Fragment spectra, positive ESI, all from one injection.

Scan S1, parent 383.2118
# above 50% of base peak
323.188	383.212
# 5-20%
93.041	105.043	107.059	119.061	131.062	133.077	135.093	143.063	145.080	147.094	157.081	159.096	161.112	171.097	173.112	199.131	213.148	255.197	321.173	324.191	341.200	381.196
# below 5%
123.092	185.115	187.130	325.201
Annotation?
Mass differences fit C2H2O to 341.200. Fragments with one fitting formula: 123.092 C7H11N2+, 119.061 C7H7N2+. It comes off at 6.0 min.

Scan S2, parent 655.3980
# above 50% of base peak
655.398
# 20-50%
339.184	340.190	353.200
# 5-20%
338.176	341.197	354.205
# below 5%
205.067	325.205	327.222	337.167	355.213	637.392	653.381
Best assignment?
Tentative composition C40H56NaO6+. This scan alone may not settle the call. It comes off at 6.2 min.

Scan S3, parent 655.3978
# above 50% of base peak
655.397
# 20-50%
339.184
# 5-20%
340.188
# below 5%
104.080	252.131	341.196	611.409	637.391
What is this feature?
Likely formula C40H56O6 ([M+Na]+, ion C40H56NaO6+). It comes off at 6.0 min.

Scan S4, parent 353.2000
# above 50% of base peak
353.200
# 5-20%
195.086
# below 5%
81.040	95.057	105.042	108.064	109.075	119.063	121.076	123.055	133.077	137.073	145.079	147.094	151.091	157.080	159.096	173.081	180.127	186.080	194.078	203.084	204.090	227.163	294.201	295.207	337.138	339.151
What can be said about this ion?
Fragments with one fitting formula: 123.055 C6H7N2O+, 121.076 C7H9N2+. It comes off at 6.2 min.

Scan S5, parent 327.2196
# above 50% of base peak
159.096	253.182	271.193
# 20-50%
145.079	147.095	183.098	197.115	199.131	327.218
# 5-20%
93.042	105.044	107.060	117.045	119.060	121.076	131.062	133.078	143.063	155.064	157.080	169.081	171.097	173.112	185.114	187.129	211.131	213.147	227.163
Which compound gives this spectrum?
Fragments with one fitting formula: 121.076 C7H9N2+, 119.060 C7H7N2+, 117.045 C7H5N2+, 107.060 C6H7N2+. It comes off at 6.1 min.

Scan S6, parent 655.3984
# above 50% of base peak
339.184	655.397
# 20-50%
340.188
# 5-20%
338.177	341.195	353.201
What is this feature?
Composition C40H56NaO6+; not identified further. It comes off at 6.2 min.

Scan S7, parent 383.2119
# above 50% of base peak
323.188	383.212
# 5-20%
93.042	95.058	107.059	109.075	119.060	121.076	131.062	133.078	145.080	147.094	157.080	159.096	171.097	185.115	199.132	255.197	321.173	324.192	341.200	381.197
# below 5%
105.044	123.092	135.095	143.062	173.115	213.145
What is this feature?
Fragments with one fitting formula: 121.076 C7H9N2+, 119.060 C7H7N2+. It comes off at 6.0 min.

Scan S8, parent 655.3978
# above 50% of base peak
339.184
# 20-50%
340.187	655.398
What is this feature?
Composition C40H56NaO6+; not identified further. Much of the strong signal is not assigned to this ion. It comes off at 6.1 min.

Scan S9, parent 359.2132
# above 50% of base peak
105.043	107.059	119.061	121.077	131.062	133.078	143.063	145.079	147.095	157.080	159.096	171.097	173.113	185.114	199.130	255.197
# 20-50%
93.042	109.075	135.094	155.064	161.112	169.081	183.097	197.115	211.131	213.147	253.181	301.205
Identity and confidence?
Fragments with one fitting formula: 121.077 C7H9N2+, 119.061 C7H7N2+. It comes off at 5.9 min.

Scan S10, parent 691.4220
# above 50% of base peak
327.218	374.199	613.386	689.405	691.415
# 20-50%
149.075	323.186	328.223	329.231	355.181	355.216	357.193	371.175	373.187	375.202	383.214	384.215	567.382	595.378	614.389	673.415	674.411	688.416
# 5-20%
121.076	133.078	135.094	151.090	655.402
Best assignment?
Fragments with one fitting formula: 121.076 C7H9N2+. It comes off at 6.0 min.

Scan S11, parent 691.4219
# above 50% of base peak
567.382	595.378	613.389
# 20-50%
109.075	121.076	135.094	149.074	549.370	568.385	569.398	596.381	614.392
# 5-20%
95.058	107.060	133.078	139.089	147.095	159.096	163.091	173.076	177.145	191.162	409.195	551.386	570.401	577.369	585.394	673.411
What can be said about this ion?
Mass differences fit H2O to 673.411. Fragments with one fitting formula: 121.076 C7H9N2+. It comes off at 6.2 min.

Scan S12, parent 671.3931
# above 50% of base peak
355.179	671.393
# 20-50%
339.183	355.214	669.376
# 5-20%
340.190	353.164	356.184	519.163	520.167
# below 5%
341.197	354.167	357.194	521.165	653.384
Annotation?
Formula candidates: C34H59N2O9S+ (85% of fragment height). It comes off at 6.1 min.

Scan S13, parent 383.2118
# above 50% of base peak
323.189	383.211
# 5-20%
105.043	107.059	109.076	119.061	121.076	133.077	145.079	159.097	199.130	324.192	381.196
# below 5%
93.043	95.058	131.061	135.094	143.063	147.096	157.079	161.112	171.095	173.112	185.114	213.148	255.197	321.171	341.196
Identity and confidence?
Fragments with one fitting formula: 131.061 C8H7N2+, 121.076 C7H9N2+, 119.061 C7H7N2+, 109.076 C6H9N2+. It comes off at 5.9 min.

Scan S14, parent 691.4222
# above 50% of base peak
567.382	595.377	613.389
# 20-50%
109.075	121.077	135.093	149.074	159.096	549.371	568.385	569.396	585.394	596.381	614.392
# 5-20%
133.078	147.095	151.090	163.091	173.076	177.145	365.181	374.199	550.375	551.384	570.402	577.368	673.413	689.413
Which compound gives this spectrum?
No confident match or formula. It comes off at 6.2 min.

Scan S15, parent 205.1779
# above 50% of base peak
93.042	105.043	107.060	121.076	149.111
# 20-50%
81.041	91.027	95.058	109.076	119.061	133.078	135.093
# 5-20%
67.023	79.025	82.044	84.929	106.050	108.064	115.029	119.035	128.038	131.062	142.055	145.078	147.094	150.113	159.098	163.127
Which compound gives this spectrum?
Not annotated. It comes off at 6.0 min.

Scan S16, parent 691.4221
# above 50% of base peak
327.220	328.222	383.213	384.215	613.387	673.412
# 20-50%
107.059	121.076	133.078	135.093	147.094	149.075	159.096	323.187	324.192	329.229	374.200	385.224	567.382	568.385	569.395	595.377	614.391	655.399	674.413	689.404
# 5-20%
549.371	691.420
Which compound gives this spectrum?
Mass differences fit H2O to 673.412, 2 H2O to 655.399. Fragments with one fitting formula: 121.076 C7H9N2+. It comes off at 6.0 min.

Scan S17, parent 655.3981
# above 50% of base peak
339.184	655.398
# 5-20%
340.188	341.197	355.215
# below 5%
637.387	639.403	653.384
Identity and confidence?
Composition C40H56NaO6+; not identified further. It comes off at 6.1 min.

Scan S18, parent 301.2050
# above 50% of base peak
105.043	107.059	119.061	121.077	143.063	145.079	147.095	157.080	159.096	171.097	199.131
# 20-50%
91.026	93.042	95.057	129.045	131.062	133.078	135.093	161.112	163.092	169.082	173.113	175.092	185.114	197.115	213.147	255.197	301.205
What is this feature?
Not annotated. It comes off at 6.0 min.

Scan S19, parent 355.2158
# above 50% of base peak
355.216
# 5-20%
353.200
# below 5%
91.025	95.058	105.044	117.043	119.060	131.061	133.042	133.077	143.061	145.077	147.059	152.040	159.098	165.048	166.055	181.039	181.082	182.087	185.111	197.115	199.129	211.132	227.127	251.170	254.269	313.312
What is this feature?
Fragments with one fitting formula: 143.061 C9H7N2+, 131.061 C8H7N2+, 105.044 C6H5N2+. It comes off at 6.0 min.

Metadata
Sample origin: Sarcophyton glaucum
MS platform: maXis
This injection: strain: S. glaucum clade F; material: soft coral crude extract; setting: Peleliu; method: C18 reverse phase, ESI positive, maXis; extract: dichloromethane-methanol (1:1); latitude and longitude as deposited: 6.98 N, 134.22 E
Study: Sarcophyton coral samples from Palau
Tags: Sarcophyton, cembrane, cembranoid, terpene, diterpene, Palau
